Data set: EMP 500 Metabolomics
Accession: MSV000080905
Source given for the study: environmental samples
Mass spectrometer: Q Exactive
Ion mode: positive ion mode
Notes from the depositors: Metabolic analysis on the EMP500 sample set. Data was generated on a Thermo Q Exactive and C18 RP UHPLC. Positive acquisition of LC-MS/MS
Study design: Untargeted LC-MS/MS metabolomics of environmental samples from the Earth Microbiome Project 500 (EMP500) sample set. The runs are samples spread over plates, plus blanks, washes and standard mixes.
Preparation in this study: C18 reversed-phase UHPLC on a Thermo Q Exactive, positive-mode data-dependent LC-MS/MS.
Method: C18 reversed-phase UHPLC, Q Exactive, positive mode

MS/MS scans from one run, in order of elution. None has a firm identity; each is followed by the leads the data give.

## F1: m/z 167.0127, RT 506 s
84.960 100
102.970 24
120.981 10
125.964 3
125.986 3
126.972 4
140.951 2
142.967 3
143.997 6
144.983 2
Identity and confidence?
Reads as inorganic or metal-containing ion. Confidence 0.80.

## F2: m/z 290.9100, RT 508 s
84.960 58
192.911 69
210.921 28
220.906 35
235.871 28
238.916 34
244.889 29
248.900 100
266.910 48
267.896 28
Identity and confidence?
Reads as inorganic or metal-containing ion. Confidence 0.80.

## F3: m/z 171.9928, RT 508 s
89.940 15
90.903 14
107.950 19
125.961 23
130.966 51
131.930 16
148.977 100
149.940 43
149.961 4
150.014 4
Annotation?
Reads as inorganic or metal-containing ion. Confidence 0.80.

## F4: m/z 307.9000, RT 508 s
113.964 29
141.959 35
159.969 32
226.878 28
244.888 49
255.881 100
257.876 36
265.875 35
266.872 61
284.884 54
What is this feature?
Reads as inorganic or metal-containing ion. Confidence 0.80.

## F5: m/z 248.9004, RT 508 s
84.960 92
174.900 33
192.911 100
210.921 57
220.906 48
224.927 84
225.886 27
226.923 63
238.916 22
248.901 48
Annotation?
Reads as inorganic or metal-containing ion. Confidence 0.80.

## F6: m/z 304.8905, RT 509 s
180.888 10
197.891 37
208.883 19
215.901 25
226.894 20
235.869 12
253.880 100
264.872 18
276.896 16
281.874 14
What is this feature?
Reads as inorganic or metal-containing ion. Confidence 0.80.

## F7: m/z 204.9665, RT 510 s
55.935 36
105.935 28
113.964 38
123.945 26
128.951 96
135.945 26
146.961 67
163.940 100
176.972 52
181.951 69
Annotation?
Reads as inorganic or metal-containing ion. Confidence 0.80.

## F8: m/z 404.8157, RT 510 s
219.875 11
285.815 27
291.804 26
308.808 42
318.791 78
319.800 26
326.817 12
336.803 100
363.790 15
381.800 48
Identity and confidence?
Reads as inorganic or metal-containing ion. Confidence 0.80.

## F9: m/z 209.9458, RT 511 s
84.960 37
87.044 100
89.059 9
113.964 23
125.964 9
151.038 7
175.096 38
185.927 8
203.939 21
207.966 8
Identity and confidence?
Reads as inorganic or metal-containing ion. A better scan would help confirm this. Confidence 0.78.

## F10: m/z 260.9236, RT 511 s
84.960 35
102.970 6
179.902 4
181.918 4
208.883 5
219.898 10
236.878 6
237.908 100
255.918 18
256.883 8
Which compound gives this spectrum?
Reads as inorganic or metal-containing ion. Confidence 0.80.

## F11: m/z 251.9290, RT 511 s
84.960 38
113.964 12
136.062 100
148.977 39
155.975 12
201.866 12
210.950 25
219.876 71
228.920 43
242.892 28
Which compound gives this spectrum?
Reads as inorganic or metal-containing ion. Confidence 0.80.

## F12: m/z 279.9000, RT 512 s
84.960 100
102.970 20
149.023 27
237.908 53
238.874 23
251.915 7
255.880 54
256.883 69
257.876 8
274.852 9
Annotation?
Reads as inorganic or metal-containing ion. Confidence 0.80.

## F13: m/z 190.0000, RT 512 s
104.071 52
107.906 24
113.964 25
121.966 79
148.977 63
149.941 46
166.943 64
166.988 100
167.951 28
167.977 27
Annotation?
Reads as inorganic or metal-containing ion. Confidence 0.80.

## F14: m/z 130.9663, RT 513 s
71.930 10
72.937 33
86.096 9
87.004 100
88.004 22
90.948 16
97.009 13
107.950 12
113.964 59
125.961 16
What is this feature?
Probably not a sample metabolite as such: iron adduct ion, FeC2H5NO2+. Confidence 0.97.

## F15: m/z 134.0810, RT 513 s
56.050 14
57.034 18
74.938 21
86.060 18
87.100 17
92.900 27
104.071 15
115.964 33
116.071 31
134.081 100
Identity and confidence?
Ion formula C5H12NO3+; adduct and structure open.
